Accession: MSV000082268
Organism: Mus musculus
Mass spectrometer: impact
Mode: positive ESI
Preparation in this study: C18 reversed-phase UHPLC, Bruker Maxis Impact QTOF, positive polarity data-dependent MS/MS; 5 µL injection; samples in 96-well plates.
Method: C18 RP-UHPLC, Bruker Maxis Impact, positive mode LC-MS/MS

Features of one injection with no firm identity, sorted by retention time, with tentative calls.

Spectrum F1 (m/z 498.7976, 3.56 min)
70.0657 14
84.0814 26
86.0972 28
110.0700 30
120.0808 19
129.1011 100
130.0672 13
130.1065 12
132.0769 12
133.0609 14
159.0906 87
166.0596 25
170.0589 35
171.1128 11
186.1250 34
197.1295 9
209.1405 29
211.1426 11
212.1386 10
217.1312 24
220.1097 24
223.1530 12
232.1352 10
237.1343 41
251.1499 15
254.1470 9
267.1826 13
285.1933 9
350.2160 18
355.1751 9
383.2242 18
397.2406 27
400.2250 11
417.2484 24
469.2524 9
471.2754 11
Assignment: By mass alone: 159.0906 C10H11N2+, 120.0808 C8H10N+, 84.0814 C5H10N+, 70.0657 C4H8N+. Often a marker: 159.0906 (tryptophan immonium), 120.0808 (phenylalanine immonium), 84.0814 (lysine or pipecolate immonium); isomers are possible.

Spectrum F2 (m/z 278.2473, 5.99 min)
93.0687 5 C7H9+
123.0669 20 C7H9NO+•
136.0738 9
137.0844 5
149.0106 4
260.2393 4
278.2473 100 precursor
Assignment: Best ion formula, uncertain: C18H32NO+.
Candidates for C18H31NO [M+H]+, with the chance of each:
  CCCCCCCCCCCCc1nc(C)ccc1O (in silico): 0.07
  6-dodecyl-2-methylpyridin-3-ol, CCCCCCCCCCCCc1ccc(O)c(C)n1 (in silico): 0.06
  4-methoxy-N-undecylaniline, CCCCCCCCCCCNc1ccc(OC)cc1: 0.04
  2,3-dimethyl-6-undecyl-1H-pyridin-4-one, CCCCCCCCCCCc1cc(=O)c(C)c(C)[nH]1: 0.03
  other: 0.80

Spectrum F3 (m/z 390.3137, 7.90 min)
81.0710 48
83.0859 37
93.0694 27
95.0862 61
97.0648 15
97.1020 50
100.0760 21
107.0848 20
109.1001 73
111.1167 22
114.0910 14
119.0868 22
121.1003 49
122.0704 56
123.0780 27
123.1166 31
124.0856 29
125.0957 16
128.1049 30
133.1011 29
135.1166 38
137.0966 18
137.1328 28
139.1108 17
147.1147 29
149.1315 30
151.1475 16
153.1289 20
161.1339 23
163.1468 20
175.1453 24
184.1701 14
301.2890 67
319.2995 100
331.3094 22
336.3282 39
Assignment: By mass alone: 151.1475 C11H19+, 149.1315 C11H17+, 137.1328 C10H17+, 137.0966 C9H13O+, 135.1166 C10H15+, 133.1011 C10H13+, 123.1166 C9H15+, 122.0704 C6H8N3+, 121.1003 C9H13+, 111.1167 C8H15+, 109.1001 C8H13+, 107.0848 C8H11+, 100.0760 C5H10NO+, 97.0648 C6H9O+, 93.0694 C7H9+, 83.0859 C6H11+.
